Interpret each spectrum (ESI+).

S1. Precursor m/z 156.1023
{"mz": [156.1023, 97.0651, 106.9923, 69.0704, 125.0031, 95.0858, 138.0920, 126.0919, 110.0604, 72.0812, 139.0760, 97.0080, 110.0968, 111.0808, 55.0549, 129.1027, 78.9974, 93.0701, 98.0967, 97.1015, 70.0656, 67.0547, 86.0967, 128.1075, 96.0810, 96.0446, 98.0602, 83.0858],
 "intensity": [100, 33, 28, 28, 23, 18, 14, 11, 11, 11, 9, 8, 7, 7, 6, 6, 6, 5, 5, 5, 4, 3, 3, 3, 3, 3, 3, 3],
 "ann": ["precursor", "C6H9O+ loss of C2H5NO", "", "C5H9+ loss of C3H5NO2", "", "C7H11+ loss of CH3NO2", "C8H12NO+ loss of H2O", "C7H12NO+ loss of CH2O", "C6H8NO+ loss of C2H6O", "C4H10N+ loss of C4H4O2", "C8H11O2+ loss of NH3", "", "C7H12N+ loss of CH2O2", "C7H11O+ loss of CH3NO", "C4H7+", "", "", "C7H9+ loss of CH5NO2", "C6H12N+ loss of C2H2O2", "C7H13+ loss of CHNO2", "C4H8N+ loss of C4H6O2", "C5H7+ loss of C3H7NO2", "C5H12N+ loss of C3H2O2", "C7H14NO+ loss of CO", "C6H10N+ loss of C2H4O2", "C5H6NO+ loss of C3H8O", "C5H8NO+ loss of C3H6O", "C6H11+ loss of C2H3NO2"]}
Interpretation: C8H14NO2+; most likely C8H13NO2 as [M+H]+. No structure assigned. tR 131 s.

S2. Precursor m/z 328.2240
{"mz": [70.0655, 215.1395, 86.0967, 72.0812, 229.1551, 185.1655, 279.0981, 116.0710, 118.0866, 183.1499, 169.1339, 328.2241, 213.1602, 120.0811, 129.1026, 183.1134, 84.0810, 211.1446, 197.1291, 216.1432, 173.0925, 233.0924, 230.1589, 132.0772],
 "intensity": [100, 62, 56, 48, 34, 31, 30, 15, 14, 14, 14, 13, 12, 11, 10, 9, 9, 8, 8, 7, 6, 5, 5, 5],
 "ann": ["C4H8N+", "C10H19N2O3+", "C5H12N+", "C4H10N+", "C11H21N2O3+ loss of C5H9NO", "C10H21N2O+", "", "C5H10NO2+", "C5H12NO2+", "C10H19N2O+", "C9H17N2O+", "precursor", "C11H21N2O2+", "C8H10N+", "C6H13N2O+", "C9H15N2O2+", "C5H10N+", "C11H19N2O2+", "C10H17N2O2+", "", "C7H13N2O3+", "", "", "C4H10N3O2+"]}
Interpretation: Tentatively CCC(C)C(NC(=O)C1CCCN1C(=O)C(N)C(C)C)C(=O)O or a related isomer (C16H29N3O4, [M+H]+). tR 138 s.
Structure candidates for C16H29N3O4 [M+H]+, most likely first: Ile-Pro-Val, CCC(C)C(N)C(=O)N1CCCC1C(=O)NC(C(=O)O)C(C)C: 28%; Leu-Pro-Val, CC(C)CC(N)C(=O)N1CCCC1C(=O)NC(C(=O)O)C(C)C: 10%; CCC(C)C(NC(=O)C1CCCN1C(=O)C(N)C(C)C)C(=O)O: 3%; none of these: 59%

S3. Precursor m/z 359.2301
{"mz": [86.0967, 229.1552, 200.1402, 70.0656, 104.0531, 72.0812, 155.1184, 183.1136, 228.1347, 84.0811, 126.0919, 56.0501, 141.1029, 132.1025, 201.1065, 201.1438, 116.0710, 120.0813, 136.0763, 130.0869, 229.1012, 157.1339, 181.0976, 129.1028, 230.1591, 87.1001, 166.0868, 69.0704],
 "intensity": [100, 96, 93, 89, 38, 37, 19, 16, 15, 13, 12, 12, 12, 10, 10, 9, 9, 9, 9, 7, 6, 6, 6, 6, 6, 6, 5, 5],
 "ann": ["C5H12N+", "C11H21N2O3+", "C9H18N3O2+", "C4H8N+", "", "C4H10N+", "C8H15N2O+", "C9H15N2O2+", "C10H18N3O3+", "C5H10N+", "C7H12NO+", "C3H6N+", "C7H13N2O+", "C6H14NO2+", "", "", "C5H10NO2+", "C8H10N+", "C8H10NO+", "C6H12NO2+", "", "C8H17N2O+", "C9H13N2O2+", "C6H13N2O+", "", "", "C9H12NO2+", "C5H9+"]}
Interpretation: Tentatively Asn-Leu-Ile, CCC(C)C(NC(=O)C(CC(C)C)NC(=O)C(N)CC(N)=O)C(=O)O or a related isomer (C16H30N4O5, [M+H]+). Likely class: Polypeptides. tR 149 s.

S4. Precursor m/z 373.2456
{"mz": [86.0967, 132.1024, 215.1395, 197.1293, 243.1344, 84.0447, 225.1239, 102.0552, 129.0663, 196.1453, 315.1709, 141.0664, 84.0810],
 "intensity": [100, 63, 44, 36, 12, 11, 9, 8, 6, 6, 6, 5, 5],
 "ann": ["C5H12N+", "C6H14NO2+", "C10H19N2O3+", "C10H17N2O2+", "C11H19N2O4+", "C4H6NO+", "C11H17N2O3+", "C4H8NO2+", "C5H9N2O2+", "C10H18N3O+", "", "C6H9N2O2+", "C5H10N+"]}
Interpretation: Tentatively Gln-Leu-Ile, CCC(C)C(NC(=O)C(CC(C)C)NC(=O)C(N)CCC(N)=O)C(=O)O or a related isomer (C17H32N4O5, [M+H]+). Likely class: Carboxylic acids and derivatives. tR 157 s.

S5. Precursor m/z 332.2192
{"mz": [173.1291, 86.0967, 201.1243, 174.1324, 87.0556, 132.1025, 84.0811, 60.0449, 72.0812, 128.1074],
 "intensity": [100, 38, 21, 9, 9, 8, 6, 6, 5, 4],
 "ann": ["C8H17N2O2+", "C5H12N+", "C9H17N2O3+", "", "C3H7N2O+", "C6H14NO2+", "C5H10N+", "C2H6NO+", "C4H10N+", "C7H14NO+"]}
Interpretation: Tentatively Ser-Ile-Leu, CCC(C)C(NC(=O)C(N)CO)C(=O)NC(CC(C)C)C(=O)O or a related isomer (C15H29N3O5, [M+H]+). Likely class: Carboxylic acids and derivatives. tR 160 s.
Structure candidates for C15H29N3O5 [M+H]+, most likely first: Ser-Ile-Ile, CCC(C)C(NC(=O)C(NC(=O)C(N)CO)C(C)CC)C(=O)O: 16%; Ser-Ile-Leu, CCC(C)C(NC(=O)C(N)CO)C(=O)NC(CC(C)C)C(=O)O: 10%; Ser-Leu-Leu, CC(C)CC(NC(=O)C(CC(C)C)NC(=O)C(N)CO)C(=O)O: 4%; Ser-Leu-Ile, CCC(C)C(NC(=O)C(CC(C)C)NC(=O)C(N)CO)C(=O)O: 4%; none of these: 66%

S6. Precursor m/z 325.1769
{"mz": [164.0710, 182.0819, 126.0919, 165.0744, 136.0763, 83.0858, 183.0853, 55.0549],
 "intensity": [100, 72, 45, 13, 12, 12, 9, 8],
 "ann": ["C9H10NO2+", "C9H12NO3+", "C7H12NO+", "", "C8H10NO+", "C6H11+", "", "C4H7+"]}
Interpretation: Ion formula probably C16H25N2O5+. This spectrum alone may not be enough to confirm it. tR 162 s.

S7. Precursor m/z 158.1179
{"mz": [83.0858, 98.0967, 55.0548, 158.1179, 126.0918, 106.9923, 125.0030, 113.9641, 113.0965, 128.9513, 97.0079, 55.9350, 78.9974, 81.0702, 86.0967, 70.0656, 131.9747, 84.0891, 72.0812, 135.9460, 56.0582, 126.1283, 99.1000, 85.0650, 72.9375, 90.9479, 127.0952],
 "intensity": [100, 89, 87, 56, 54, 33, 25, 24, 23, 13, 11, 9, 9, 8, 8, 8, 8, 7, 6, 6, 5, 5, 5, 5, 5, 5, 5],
 "ann": ["C6H11+ loss of C2H5NO2", "C6H12N+ loss of C2H4O2", "C4H7+", "precursor", "C7H12NO+ loss of CH4O", "", "", "", "C7H13O+ loss of CH3NO", "", "", "", "", "C6H9+ loss of C2H7NO2", "C5H12N+ loss of C3H4O2", "C4H8N+ loss of C4H8O2", "", "", "C4H10N+ loss of C4H6O2", "", "", "", "", "C5H9O+ loss of C3H7NO", "", "", ""]}
Interpretation: C8H16NO2+; most likely C8H15NO2 as [M+H]+. No structure assigned. tR 176 s.

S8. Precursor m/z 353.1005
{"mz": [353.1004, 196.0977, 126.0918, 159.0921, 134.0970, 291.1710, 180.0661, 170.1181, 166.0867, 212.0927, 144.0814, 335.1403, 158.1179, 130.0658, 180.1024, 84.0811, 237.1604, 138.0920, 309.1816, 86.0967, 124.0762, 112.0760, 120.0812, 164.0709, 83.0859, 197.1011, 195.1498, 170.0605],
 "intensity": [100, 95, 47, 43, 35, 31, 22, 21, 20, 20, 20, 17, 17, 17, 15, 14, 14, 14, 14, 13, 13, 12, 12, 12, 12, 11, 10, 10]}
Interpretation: By mass alone: 170.1181 C9H16NO2+, 159.0921 C10H11N2+, 158.1179 C8H16NO2+, 144.0814 C10H10N+, 138.0920 C8H12NO+, 134.0970 C9H12N+, 130.0658 C9H8N+, 126.0918 C7H12NO+, 124.0762 C7H10NO+, 120.0812 C8H10N+, 112.0760 C6H10NO+, 86.0967 C5H12N+, 84.0811 C5H10N+, 83.0859 C6H11+. tR 180 s.

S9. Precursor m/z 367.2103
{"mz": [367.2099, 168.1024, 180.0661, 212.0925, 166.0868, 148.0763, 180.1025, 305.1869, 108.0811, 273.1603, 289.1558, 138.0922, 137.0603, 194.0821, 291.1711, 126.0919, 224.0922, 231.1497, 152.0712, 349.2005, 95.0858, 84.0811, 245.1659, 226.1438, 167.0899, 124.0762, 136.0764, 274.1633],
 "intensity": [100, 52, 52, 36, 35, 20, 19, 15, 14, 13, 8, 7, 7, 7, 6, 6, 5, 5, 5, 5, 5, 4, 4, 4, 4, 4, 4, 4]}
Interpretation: Ion formula probably C18H32NaO6+. This ion alone may not settle the call. Some main peaks are unassigned, so the spectrum may be mixed. tR 190 s.

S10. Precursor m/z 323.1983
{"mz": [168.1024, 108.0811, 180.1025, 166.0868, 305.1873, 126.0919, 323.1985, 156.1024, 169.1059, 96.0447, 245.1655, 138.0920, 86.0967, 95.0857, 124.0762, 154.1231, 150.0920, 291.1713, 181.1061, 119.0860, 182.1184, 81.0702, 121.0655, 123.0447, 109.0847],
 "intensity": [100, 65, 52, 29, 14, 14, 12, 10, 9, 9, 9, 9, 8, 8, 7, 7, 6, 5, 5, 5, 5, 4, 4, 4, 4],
 "ann": ["C9H14NO2+", "C7H10N+", "C10H14NO2+", "C9H12NO2+", "C17H25N2O3+ loss of H2O", "C7H12NO+", "precursor", "C8H14NO2+", "", "C5H6NO+", "C15H21N2O+ loss of C2H6O3", "C8H12NO+", "C5H12N+", "C7H11+", "C7H10NO+", "C9H16NO+", "C9H12NO+", "C16H23N2O3+ loss of CH4O", "", "C9H11+", "C10H16NO2+", "C6H9+", "C8H9O+", "C7H7O2+", ""]}
Interpretation: Ion formula probably C17H27N2O4+. tR 195 s.

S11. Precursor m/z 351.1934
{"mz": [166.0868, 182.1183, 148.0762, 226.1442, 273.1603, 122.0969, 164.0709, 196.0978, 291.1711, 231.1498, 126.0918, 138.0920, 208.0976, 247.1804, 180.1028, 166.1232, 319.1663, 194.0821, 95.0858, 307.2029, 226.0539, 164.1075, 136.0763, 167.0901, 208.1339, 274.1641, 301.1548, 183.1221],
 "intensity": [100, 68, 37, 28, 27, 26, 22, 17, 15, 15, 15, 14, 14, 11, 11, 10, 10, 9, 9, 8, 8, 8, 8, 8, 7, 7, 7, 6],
 "ann": ["C9H12NO2+", "C10H16NO2+", "C9H10NO+", "C12H20NO3+", "C16H21N2O2+ loss of C2H6O3", "C8H12N+", "C9H10NO2+", "C10H14NO3+", "C16H23N2O3+ loss of C2H4O2", "C14H19N2O+", "C7H12NO+", "C8H12NO+", "C11H14NO3+", "C15H23N2O+", "C10H14NO2+", "C10H16NO+", "C17H23N2O4+ loss of CH4O", "C10H12NO3+", "C7H11+", "C17H27N2O3+ loss of CO2", "", "C10H14NO+", "C8H10NO+", "", "C12H18NO2+", "", "C17H21N2O3+ loss of CH6O2", ""]}
Interpretation: Ion formula probably C18H27N2O5+. A better scan would help confirm this. tR 203 s.

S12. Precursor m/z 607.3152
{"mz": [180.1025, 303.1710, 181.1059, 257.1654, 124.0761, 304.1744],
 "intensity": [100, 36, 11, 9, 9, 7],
 "ann": ["C10H14NO2+", "C17H23N2O3+", "", "C16H21N2O+", "C7H10NO+", ""]}
Interpretation: Ion formula probably C33H43N4O7+. Likely class: Tetrapyrroles and derivatives. tR 206 s.

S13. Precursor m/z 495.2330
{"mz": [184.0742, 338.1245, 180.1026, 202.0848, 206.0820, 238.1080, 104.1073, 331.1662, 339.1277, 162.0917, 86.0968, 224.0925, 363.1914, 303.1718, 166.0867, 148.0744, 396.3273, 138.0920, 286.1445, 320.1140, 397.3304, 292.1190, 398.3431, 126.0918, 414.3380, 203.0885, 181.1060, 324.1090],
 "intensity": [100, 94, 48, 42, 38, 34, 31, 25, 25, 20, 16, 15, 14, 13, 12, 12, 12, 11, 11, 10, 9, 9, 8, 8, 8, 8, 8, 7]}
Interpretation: Mass differences fit C5H8O4 to 363.1914. By mass alone: 138.0920 C8H12NO+, 126.0918 C7H12NO+, 104.1073 C5H14NO+, 86.0968 C5H12N+. tR 207 s.

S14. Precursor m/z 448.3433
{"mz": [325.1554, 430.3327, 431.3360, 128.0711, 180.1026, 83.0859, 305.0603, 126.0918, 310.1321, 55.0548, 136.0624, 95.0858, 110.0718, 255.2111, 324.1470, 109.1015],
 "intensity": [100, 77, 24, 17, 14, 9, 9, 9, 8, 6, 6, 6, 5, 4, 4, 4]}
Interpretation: Ion formula C27H46NO4+; adduct and structure open. tR 213 s.

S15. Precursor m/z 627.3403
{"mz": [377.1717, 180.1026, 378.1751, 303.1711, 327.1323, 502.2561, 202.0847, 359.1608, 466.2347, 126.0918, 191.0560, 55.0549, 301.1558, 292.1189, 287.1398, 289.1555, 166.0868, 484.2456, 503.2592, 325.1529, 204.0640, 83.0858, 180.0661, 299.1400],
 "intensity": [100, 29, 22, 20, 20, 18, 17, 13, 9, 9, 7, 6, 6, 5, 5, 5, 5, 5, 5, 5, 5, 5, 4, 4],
 "ann": ["C19H25N2O6+", "C10H14NO2+", "", "C17H23N2O3+", "C15H21NO7+•", "C26H36N3O7+", "", "C19H23N2O5+", "C26H32N3O5+", "C7H12NO+", "", "C4H7+", "C17H21N2O3+", "C15H18NO5+", "C16H19N2O3+", "C16H21N2O3+", "C9H12NO2+", "C26H34N3O6+", "", "", "", "C6H11+", "C9H10NO3+", "C17H19N2O3+"]}
Interpretation: C33H47N4O8+; most likely C33H46N4O8 as [M+H]+. No structure assigned. A better scan would help confirm this. tR 214 s.

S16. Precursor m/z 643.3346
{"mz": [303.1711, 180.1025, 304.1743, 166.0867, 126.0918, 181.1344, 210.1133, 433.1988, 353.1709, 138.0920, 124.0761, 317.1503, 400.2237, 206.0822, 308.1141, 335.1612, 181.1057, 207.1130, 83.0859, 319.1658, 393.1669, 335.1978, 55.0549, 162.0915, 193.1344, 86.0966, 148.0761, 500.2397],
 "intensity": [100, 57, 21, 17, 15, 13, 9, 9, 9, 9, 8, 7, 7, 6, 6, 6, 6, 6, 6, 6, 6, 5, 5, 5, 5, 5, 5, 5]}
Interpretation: By mass alone: 138.0920 C8H12NO+, 126.0918 C7H12NO+, 124.0761 C7H10NO+, 83.0859 C6H11+, 55.0549 C4H7+. tR 216 s.

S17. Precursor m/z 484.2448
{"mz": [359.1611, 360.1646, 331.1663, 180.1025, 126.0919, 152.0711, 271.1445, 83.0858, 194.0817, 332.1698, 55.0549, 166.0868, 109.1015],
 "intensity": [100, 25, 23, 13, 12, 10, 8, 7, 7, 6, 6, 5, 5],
 "ann": ["C19H23N2O5+", "", "C18H23N2O4+", "C10H14NO2+", "C7H12NO+", "C8H10NO2+", "C16H19N2O2+", "C6H11+", "C10H12NO3+", "", "C4H7+", "C9H12NO2+", "C8H13+"]}
Interpretation: C26H34N3O6+; most likely C26H33N3O6 as [M+H]+. No structure assigned. Likely class: Tetrapyrroles and derivatives. tR 217 s.

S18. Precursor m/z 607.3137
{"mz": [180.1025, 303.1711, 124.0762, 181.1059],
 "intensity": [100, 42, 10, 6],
 "ann": ["C10H14NO2+", "C17H23N2O3+", "C7H10NO+", ""]}
Interpretation: Ion formula probably C33H43N4O7+. tR 218 s.

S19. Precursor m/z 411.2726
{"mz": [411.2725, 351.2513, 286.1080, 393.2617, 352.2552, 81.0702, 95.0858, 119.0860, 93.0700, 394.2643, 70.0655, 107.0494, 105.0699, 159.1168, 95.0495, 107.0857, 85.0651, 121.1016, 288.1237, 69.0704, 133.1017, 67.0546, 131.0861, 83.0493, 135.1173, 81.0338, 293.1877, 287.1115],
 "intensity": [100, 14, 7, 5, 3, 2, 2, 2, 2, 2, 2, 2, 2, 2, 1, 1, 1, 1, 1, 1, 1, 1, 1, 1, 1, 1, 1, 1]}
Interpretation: Mass differences fit H2O to 393.2617, C2H4O2 to 351.2513. By mass alone: 159.1168 C12H15+, 135.1173 C10H15+, 133.1017 C10H13+, 131.0861 C10H11+, 121.1016 C9H13+, 119.0860 C9H11+, 107.0857 C8H11+, 107.0494 C7H7O+, 105.0699 C8H9+, 95.0858 C7H11+, 95.0495 C6H7O+, 93.0700 C7H9+, 85.0651 C5H9O+, 83.0493 C5H7O+, 81.0702 C6H9+, 81.0338 C5H5O+, 70.0655 C4H8N+, 69.0704 C5H9+, 67.0546 C5H7+. tR 231 s.

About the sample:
Organism: Homo sapiens
Acquired on: Q Exactive
Run details: extract: methanol-water (1:1); method: Q Exactive, C18 reverse phase, positive mode; material: feces; treatment: omnivore diet; material form: lyophilized
Study: NIST Human Fecal Material Standards Positive Polarity
Keywords: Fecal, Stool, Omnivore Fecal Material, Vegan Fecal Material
